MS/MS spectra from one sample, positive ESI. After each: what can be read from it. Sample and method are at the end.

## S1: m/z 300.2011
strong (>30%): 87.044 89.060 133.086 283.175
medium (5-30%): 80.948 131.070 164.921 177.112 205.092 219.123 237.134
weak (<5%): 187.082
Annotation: Likely Hexaethylene glycol, OCCOCCOCCOCCOCCOCCO (C12H26O7, [M+NH4]+). Likely class: Organooxygen compounds. Observed at 1.1 min.
Peak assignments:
87.044: C4H7O2+
89.060: C4H9O2+ (piece *CCOCCO)
131.070: C6H11O3+
219.123: C10H19O5+
237.134: C10H21O6+ (piece *OCCOCCOCCOCCOCCO)
283.175: C12H27O7+
Chance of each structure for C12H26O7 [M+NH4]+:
0.81 Hexaethylene glycol, OCCOCCOCCOCCOCCOCCO
0.19 not listed

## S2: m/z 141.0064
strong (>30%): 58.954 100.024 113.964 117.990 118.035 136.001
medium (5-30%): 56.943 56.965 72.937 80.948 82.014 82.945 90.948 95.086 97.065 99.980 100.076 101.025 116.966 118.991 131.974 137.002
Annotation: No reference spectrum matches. No confident formula. Observed at 1.1 min.

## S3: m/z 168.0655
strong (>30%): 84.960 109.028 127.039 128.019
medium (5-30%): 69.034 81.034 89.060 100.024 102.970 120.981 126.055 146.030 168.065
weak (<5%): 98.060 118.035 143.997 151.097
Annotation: The ion is C8H10NO3+. Much of the strong signal is not assigned to this ion. Observed at 1.1 min.

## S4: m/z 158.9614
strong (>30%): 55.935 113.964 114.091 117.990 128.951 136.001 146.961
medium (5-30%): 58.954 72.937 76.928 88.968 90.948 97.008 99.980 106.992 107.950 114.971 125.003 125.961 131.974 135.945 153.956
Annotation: Likely inorganic or metal-containing ion. Observed at 1.1 min.

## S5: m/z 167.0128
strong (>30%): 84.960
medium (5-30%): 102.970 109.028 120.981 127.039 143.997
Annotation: Probably not a sample metabolite as such: calcium adduct ion, CaC5H7N2O2+. Observed at 1.1 min.

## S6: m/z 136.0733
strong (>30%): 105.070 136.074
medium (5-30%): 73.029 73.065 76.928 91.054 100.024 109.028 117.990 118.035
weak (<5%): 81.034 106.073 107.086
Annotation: The ion is C6H11NNaO+. Another ion of the same compound would help confirm this. Much of the strong signal is not assigned to this ion. Observed at 1.2 min.

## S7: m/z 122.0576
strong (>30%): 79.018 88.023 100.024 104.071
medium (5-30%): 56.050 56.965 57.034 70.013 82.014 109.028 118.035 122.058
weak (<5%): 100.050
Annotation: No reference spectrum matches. No confident formula. By mass alone: 57.034 C3H5O+, 56.050 C3H6N+. Observed at 1.2 min.

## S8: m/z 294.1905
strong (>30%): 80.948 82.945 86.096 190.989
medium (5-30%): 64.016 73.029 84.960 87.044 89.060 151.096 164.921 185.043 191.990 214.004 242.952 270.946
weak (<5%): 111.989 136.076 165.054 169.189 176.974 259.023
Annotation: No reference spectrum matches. No confident formula. By mass alone: 89.060 C4H9O2+, 87.044 C4H7O2+, 86.096 C5H12N+, 73.029 C3H5O2+. Possible markers: 86.096 (leucine or isoleucine immonium). Observed at 1.2 min.

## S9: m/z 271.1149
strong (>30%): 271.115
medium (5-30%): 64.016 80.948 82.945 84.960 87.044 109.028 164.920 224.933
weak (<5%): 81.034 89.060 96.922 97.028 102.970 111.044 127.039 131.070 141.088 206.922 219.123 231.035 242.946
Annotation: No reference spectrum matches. No confident formula. By mass alone: 131.070 C6H11O3+, 89.060 C4H9O2+, 87.044 C4H7O2+, 81.034 C5H5O+. Observed at 1.2 min.

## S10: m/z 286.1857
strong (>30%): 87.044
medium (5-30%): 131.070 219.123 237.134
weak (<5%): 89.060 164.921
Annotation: Likely formula C11H24O7 ([M+NH4]+, ion C11H28NO7+). Observed at 1.2 min.
Peak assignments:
87.044: C4H7O2+
131.070: C6H11O3+
219.123: C10H19O5+
237.134: C10H21O6+
Chance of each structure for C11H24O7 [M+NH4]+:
0.15 COC(O)COCCOCCOCCOCCO
0.85 not listed

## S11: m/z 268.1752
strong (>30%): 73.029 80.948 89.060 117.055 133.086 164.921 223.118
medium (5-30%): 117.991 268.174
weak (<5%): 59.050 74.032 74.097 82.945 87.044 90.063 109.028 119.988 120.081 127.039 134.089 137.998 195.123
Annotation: Likely formula C11H22O6 ([M+NH4]+, ion C11H26NO6+). Observed at 1.2 min.
Peak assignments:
59.050: C3H7O+
73.029: C3H5O2+
87.044: C4H7O2+
89.060: C4H9O2+
109.028: C6H5O2+
117.055: C5H9O3+
223.118: C9H19O6+
268.174: C11H26NO6+ (precursor)

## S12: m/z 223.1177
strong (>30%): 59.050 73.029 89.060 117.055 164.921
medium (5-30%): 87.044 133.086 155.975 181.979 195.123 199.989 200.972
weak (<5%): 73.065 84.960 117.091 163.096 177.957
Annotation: Likely 2-[2-[2-(2-hydroxyethoxy)ethoxy]ethoxy]ethyl formate, O=COCCOCCOCCOCCO (C9H18O6, [M+H]+). Observed at 1.3 min.
Peak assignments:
59.050: C3H7O+
73.029: C3H5O2+
73.065: C4H9O+
87.044: C4H7O2+
89.060: C4H9O2+ (piece *CCOCCO)
117.055: C5H9O3+
163.096: C7H15O4+
195.123: C8H19O5+
Chance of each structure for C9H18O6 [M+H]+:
0.71 2-[2-[2-(2-hydroxyethoxy)ethoxy]ethoxy]ethyl formate, O=COCCOCCOCCOCCO
0.29 not listed

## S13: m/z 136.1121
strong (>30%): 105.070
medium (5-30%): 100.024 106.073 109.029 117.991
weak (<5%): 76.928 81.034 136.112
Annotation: Tentative composition C9H14N+. This spectrum alone may not be enough to confirm it. Observed at 1.3 min.
Peak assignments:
105.070: C8H9+
136.112: C9H14N+ (precursor)

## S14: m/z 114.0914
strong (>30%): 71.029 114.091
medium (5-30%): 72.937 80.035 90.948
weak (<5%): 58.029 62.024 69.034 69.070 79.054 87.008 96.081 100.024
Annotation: Tentative composition C6H12NO+. Observed at 1.3 min.

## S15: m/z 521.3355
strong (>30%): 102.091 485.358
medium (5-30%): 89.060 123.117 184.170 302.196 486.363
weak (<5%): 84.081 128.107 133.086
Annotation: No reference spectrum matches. No confident formula. Precursor loses HCl to 485.358. By mass alone: 123.117 C9H15+, 102.091 C5H12NO+, 89.060 C4H9O2+. Observed at 1.3 min.

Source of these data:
Source given for the study: environmental samples
Mass spectrometer: Q Exactive
Preparation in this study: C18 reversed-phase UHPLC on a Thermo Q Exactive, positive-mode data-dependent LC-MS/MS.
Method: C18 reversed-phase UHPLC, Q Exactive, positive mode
Dataset: EMP 500 Metabolomics
Keywords: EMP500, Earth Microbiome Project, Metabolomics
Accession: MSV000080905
